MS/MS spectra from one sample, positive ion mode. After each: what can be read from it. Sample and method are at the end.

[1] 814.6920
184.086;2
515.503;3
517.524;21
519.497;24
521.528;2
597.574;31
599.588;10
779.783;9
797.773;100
The ion is C51H92NO6+. A better scan would help confirm this. Much of the strong signal is not assigned to this ion. Observed at 1545 s.

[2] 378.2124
97.065;56 C6H9O+
99.044;100 C5H7O2+
101.059;47 C5H9O2+
113.060;40 C6H9O2+
115.075;58 C6H11O2+
121.076;38
126.094;36
131.070;51 C6H11O3+
141.091;66 C8H13O2+
300.791;32
301.817;38
319.391;36
360.261;47
C17H32NO8+; most likely C17H28O8 as [M+NH4]+. No structure assigned. A better scan would help confirm this. Confidence 0.70. Observed at 1531 s.

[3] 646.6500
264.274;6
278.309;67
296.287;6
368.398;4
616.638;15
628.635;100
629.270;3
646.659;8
Ion formula probably C43H84NO2+. A better scan would help confirm this. Observed at 1533 s.

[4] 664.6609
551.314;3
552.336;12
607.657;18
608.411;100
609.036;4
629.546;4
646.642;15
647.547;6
Ion formula probably C43H86NO3+. Much of the strong signal is not assigned to this ion. Observed at 1535 s.

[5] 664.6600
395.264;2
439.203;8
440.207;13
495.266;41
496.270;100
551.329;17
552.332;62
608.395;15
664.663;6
Ion formula probably C43H86NO3+. Much of the strong signal is not assigned to this ion. Observed at 1545 s.

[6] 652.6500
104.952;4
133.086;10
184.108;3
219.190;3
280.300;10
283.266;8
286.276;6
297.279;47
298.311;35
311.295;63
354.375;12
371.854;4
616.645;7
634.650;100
Ion formula probably C42H84NO3+. The selected precursor is its M+2 isotope peak. Confidence 0.65. Observed at 1523 s.

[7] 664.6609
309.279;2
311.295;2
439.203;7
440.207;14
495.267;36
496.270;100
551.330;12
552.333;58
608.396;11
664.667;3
Ion formula probably C43H86NO3+. Much of the strong signal is not assigned to this ion. Observed at 1535 s.

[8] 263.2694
104.992;4
132.138;100 C7H18NO+
146.154;2
Ion formula probably C14H35N2O2+. Confidence 0.74. Observed at 1516 s.

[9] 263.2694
104.992;4
132.138;100 C7H18NO+
245.154;2
Ion formula probably C14H35N2O2+. Confidence 0.74. Observed at 1525 s.

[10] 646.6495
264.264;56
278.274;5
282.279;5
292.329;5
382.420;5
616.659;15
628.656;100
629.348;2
Ion formula probably C43H84NO2+. Much of the strong signal is not assigned to this ion. Observed at 1544 s.

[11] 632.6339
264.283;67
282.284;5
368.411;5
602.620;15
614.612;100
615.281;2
The ion is C42H82NO2+. A better scan would help confirm this. Much of the strong signal is not assigned to this ion. Observed at 1523 s.

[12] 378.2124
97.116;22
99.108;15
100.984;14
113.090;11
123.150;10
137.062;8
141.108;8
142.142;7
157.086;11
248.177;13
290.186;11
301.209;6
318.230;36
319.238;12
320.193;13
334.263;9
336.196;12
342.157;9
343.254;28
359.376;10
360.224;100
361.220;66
Ion formula probably C17H32NO8+. A better scan would help confirm this. Observed at 1532 s.

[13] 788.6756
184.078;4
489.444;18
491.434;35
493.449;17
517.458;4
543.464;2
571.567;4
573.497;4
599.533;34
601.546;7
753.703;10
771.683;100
Ion formula probably C49H90NO6+. A better scan would help confirm this. Much of the strong signal is not assigned to this ion. Observed at 1538 s.

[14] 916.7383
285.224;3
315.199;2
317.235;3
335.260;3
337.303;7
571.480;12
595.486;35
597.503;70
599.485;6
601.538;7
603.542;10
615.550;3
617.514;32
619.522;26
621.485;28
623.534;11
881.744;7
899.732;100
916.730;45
Ion formula probably C59H98NO6+. Observed at 1557 s.

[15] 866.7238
569.483;16
571.491;22
573.502;3
595.486;12
597.512;14
599.511;5
831.697;7
849.723;100 C55H95NO5+•
Ion formula probably C55H96NO6+. Confidence 0.84. Observed at 1557 s.

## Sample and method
Species: Homo sapiens
Mass spectrometer: LTQ Velos ETD
This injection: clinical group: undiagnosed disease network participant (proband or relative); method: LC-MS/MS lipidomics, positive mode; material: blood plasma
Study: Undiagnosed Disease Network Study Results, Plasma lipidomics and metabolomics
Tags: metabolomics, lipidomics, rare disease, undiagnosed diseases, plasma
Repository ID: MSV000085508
